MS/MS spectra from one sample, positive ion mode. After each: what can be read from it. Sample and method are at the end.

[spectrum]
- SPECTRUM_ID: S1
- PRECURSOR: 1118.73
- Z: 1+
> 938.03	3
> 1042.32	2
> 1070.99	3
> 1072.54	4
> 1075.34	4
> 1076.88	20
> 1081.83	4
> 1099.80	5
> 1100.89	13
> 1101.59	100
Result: Best ion formula, uncertain: C60H96N9O11+. Another ion of the same compound would help confirm this. Retention time: 30.5 min. Energy setting: 35.

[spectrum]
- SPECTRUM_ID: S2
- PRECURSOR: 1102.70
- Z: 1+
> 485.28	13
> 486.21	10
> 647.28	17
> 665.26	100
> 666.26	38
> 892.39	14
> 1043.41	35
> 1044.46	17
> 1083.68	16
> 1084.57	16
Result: [M+H]+ of C60H92N8O11; a weak lead is Aureobasidin A, CCC(C)C1NC(=O)C2CCCN2C(=O)C(Cc2ccccc2)N(C)C(=O)C(Cc2ccccc2)NC(=O)C(C(C)C)N(C)C(=O)C(C(C)CC)OC(=O)C(C(C)(C)O)N(C)C(=O)C(CC(C)C)NC(=O)C(C(C)C)N(C)C1=O or something close to it. The selected precursor is its M+1 isotope peak. Retention time: 45.9 min. Energy setting: 35.

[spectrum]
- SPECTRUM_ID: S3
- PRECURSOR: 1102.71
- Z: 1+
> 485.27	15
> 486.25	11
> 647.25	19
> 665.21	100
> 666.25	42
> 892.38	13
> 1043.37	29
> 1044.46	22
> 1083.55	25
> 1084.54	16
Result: [M+H]+ of C60H92N8O11; a weak lead is Aureobasidin A, CCC(C)C1NC(=O)C2CCCN2C(=O)C(Cc2ccccc2)N(C)C(=O)C(Cc2ccccc2)NC(=O)C(C(C)C)N(C)C(=O)C(C(C)CC)OC(=O)C(C(C)(C)O)N(C)C(=O)C(CC(C)C)NC(=O)C(C(C)C)N(C)C1=O or something close to it. The selected precursor is its M+1 isotope peak. Retention time: 36.6 min. Energy setting: 35.

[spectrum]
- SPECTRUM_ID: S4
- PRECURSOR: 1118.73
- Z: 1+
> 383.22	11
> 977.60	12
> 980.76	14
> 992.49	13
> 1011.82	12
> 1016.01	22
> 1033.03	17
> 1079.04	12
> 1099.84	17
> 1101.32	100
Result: Best ion formula, uncertain: C60H96N9O11+. Another ion of the same compound would help confirm this. Retention time: 34.6 min. Energy setting: 35.

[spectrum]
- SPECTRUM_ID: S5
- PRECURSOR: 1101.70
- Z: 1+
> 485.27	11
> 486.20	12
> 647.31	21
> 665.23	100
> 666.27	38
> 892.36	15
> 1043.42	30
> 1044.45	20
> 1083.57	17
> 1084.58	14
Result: [M+H]+ of C60H92N8O11; a weak lead is Aureobasidin A, CCC(C)C1NC(=O)C2CCCN2C(=O)C(Cc2ccccc2)N(C)C(=O)C(Cc2ccccc2)NC(=O)C(C(C)C)N(C)C(=O)C(C(C)CC)OC(=O)C(C(C)(C)O)N(C)C(=O)C(CC(C)C)NC(=O)C(C(C)C)N(C)C1=O or something close to it. Likely class: Peptidomimetics. A better scan would help confirm this. Retention time: 29.3 min. Energy setting: 35.
Chance of each structure for C60H92N8O11 [M+H]+: Aureobasidin A, CCC(C)C1NC(=O)C2CCCN2C(=O)C(Cc2ccccc2)N(C)C(=O)C(Cc2ccccc2)NC(=O)C(C(C)C)N(C)C(=O)C(C(C)CC)OC(=O)C(C(C)(C)O)N(C)C(=O)C(CC(C)C)NC(=O)C(C(C)C)N(C)C1=O: 0.52 | CCC(C)C1OC(=O)C(C(C)(C)O)N(C)C(=O)C(CC(C)C)NC(=O)C(C(C)C)N(C)C(=O)C(CC(C)C)NC(=O)C2CCCN2C(=O)C(Cc2ccccc2)N(C)C(=O)C(Cc2ccccc2)NC(=O)C(C(C)C)N(C)C1=O: 0.09 | CCC(C)C1NC(=O)C2CCCN2C(=O)C(Cc2ccccc2)N(C)C(=O)C(Cc2ccccc2)NC(=O)C(C(C)C)N(C)C(=O)C(C(C)CC)OC(=O)C(C(C)CO)N(C)C(=O)C(CC(C)C)NC(=O)C(C(C)C)N(C)C1=O: 0.03 | CCC(C)C1NC(=O)C2CCCN2C(=O)C(Cc2ccccc2)N(C)C(=O)C(Cc2ccccc2)NC(=O)C(C(C)C)N(C)C(=O)C(C(C)CC)OC(=O)C(C(O)CC)N(C)C(=O)C(CC(C)C)NC(=O)C(C(C)C)N(C)C1=O: 0.03 | not listed: 0.33

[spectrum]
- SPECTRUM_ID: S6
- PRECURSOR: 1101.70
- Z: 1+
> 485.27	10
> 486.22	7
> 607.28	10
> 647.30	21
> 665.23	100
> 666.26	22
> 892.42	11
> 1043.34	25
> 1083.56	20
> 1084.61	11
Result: [M+H]+ of C60H92N8O11; a weak lead is Aureobasidin A, CCC(C)C1NC(=O)C2CCCN2C(=O)C(Cc2ccccc2)N(C)C(=O)C(Cc2ccccc2)NC(=O)C(C(C)C)N(C)C(=O)C(C(C)CC)OC(=O)C(C(C)(C)O)N(C)C(=O)C(CC(C)C)NC(=O)C(C(C)C)N(C)C1=O or something close to it. A better scan would help confirm this. Retention time: 47.2 min. Energy setting: 35.
Chance of each structure for C60H92N8O11 [M+H]+: Aureobasidin A, CCC(C)C1NC(=O)C2CCCN2C(=O)C(Cc2ccccc2)N(C)C(=O)C(Cc2ccccc2)NC(=O)C(C(C)C)N(C)C(=O)C(C(C)CC)OC(=O)C(C(C)(C)O)N(C)C(=O)C(CC(C)C)NC(=O)C(C(C)C)N(C)C1=O: 0.52 | CCC(C)C1OC(=O)C(C(C)(C)O)N(C)C(=O)C(CC(C)C)NC(=O)C(C(C)C)N(C)C(=O)C(CC(C)C)NC(=O)C2CCCN2C(=O)C(Cc2ccccc2)N(C)C(=O)C(Cc2ccccc2)NC(=O)C(C(C)C)N(C)C1=O: 0.03 | not listed: 0.45

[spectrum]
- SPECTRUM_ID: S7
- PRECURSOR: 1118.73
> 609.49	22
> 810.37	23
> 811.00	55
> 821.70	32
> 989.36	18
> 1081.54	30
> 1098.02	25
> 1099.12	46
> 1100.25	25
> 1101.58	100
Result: Best ion formula, uncertain: C60H96N9O11+. Another ion of the same compound would help confirm this. Retention time: 39.0 min. Energy setting: 35.

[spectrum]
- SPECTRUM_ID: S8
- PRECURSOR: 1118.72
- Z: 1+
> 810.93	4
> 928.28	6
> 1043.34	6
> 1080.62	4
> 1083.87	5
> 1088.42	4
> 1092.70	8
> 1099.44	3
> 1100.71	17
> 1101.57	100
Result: Best ion formula, uncertain: C60H96N9O11+. Another ion of the same compound would help confirm this. Retention time: 32.2 min. Energy setting: 35.

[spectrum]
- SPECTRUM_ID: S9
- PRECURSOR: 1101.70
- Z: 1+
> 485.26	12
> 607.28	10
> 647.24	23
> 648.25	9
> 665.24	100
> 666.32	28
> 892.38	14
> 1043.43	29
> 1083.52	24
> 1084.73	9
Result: [M+H]+ of C60H92N8O11; a weak lead is Aureobasidin A, CCC(C)C1NC(=O)C2CCCN2C(=O)C(Cc2ccccc2)N(C)C(=O)C(Cc2ccccc2)NC(=O)C(C(C)C)N(C)C(=O)C(C(C)CC)OC(=O)C(C(C)(C)O)N(C)C(=O)C(CC(C)C)NC(=O)C(C(C)C)N(C)C1=O or something close to it. A better scan would help confirm this. Retention time: 31.5 min. Energy setting: 35.
Chance of each structure for C60H92N8O11 [M+H]+: Aureobasidin A, CCC(C)C1NC(=O)C2CCCN2C(=O)C(Cc2ccccc2)N(C)C(=O)C(Cc2ccccc2)NC(=O)C(C(C)C)N(C)C(=O)C(C(C)CC)OC(=O)C(C(C)(C)O)N(C)C(=O)C(CC(C)C)NC(=O)C(C(C)C)N(C)C1=O: 0.52 | CCC(C)C1OC(=O)C(C(C)(C)O)N(C)C(=O)C(CC(C)C)NC(=O)C(C(C)C)N(C)C(=O)C(CC(C)C)NC(=O)C2CCCN2C(=O)C(Cc2ccccc2)N(C)C(=O)C(Cc2ccccc2)NC(=O)C(C(C)C)N(C)C1=O: 0.03 | not listed: 0.45

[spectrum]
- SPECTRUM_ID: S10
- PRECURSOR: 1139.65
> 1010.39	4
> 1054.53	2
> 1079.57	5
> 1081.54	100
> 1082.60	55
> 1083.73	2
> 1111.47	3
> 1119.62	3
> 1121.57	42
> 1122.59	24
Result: Best ion formula, uncertain: C60H92KN8O11+. Another ion of the same compound would help confirm this. Retention time: 47.2 min. Energy setting: 35.

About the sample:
Mass spectrometer: LTQ-FT (Thermo Fisher Scientific)
Sample metadata: a blank or control run
Dataset: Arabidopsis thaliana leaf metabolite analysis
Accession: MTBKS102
